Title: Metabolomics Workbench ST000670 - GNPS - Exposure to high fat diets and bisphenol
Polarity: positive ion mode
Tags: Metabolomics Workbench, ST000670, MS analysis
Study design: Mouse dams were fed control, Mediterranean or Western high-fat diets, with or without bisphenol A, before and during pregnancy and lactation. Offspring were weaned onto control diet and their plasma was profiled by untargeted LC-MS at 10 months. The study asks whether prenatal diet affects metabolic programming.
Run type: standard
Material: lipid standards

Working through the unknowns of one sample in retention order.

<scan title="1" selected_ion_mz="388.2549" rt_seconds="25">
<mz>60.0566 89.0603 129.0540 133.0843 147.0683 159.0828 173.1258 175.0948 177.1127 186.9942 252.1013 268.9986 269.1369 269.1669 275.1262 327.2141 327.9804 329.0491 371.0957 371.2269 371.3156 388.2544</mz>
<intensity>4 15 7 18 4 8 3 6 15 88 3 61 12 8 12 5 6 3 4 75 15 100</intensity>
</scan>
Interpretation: Ion formula probably C16H38NO9+. The call may need more than this one scan.

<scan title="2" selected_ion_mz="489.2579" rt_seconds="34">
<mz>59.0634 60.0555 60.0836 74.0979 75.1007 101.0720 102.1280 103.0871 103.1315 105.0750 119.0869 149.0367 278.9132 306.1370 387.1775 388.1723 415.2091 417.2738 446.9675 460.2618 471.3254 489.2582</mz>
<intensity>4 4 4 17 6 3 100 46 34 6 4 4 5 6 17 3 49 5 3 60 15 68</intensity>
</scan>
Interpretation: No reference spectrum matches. No formula scored well. By mass alone: 103.0871 C4H11N2O+, 102.1280 C6H16N+.

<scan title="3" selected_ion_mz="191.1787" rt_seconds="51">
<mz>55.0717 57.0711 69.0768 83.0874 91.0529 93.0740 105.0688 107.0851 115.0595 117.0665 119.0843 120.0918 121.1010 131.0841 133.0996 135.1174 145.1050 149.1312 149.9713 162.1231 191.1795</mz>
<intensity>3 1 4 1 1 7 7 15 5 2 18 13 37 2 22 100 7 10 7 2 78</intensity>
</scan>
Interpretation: Composition C14H23+; not identified further. A better scan would help confirm this.
Peaks: 191.1795 precursor; 135.1174 C10H15+ (loss of C4H8); 121.1010 C9H13+ (loss of C5H10); 107.0851 C8H11+ (loss of C6H12); 105.0688 C8H9+ (loss of C6H14)

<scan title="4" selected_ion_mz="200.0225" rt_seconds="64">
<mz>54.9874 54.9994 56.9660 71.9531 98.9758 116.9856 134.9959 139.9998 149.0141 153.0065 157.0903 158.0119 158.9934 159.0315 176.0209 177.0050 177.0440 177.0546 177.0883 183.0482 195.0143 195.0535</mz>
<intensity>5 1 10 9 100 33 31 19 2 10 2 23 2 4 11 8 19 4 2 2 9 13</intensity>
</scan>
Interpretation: Reads as calcium adduct ion (CaC6H10NO4+).

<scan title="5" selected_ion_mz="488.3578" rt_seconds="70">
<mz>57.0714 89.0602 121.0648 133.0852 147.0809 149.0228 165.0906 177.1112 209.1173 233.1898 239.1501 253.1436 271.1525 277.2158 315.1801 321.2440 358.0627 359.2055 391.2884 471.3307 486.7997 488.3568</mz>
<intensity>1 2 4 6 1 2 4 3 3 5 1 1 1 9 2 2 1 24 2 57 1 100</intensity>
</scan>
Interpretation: Likely CC(C)(C)CC(C)(C)c1ccc(OCCOCCOCCOCCOCCOCCO)cc1 (C26H46O7, [M+NH4]+).
Peaks: 488.3568 precursor; 471.3307 C26H47O7+ (loss of NH3); 359.2055 C18H31O7+; 233.1898 C16H25O+; 209.1173 C12H17O3+; 165.0906 C10H13O2+; 121.0648 C8H9O+
Candidates for C26H46O7 [M+NH4]+, with the chance of each: CC(C)(C)CC(C)(C)c1ccc(OCCOCCOCCOCCOCCOCCO)cc1 0.78; something else 0.22

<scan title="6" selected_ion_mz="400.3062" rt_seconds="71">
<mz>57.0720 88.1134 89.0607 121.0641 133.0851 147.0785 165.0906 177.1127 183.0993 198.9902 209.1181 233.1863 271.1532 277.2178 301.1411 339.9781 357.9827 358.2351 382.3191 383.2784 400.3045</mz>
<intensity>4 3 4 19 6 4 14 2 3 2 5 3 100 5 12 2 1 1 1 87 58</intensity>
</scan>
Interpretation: Tentatively Triton X-45(n=4), CC(C)(C)CC(C)(C)c1ccc(OCCOCCOCCOCCO)cc1 (C22H38O5, [M+NH4]+).
Peaks: 400.3045 precursor; 383.2784 C22H39O5+ (loss of NH3); 271.1532 C14H23O5+; 209.1181 C12H17O3+; 165.0906 C10H13O2+; 121.0641 C8H9O+
Candidates for C22H38O5 [M+NH4]+, with the chance of each: Triton X-45(n=4), CC(C)(C)CC(C)(C)c1ccc(OCCOCCOCCOCCO)cc1 0.69; CCCCCC(C)(C)c1ccc(OCCOCCOCCOCCO)cc1 0.03; something else 0.28

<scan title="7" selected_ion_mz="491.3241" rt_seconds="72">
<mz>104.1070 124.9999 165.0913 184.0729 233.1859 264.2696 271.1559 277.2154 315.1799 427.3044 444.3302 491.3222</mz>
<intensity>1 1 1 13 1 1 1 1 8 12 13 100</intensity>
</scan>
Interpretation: Probably SM 19:2;O2, C24H47N2O6P, as [M+H]+.

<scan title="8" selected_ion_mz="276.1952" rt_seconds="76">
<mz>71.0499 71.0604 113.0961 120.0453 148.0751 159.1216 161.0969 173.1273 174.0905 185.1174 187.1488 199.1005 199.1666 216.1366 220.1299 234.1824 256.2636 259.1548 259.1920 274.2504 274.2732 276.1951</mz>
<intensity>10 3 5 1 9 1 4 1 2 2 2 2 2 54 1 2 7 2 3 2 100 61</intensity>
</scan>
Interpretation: Ion formula probably C17H26NO2+.
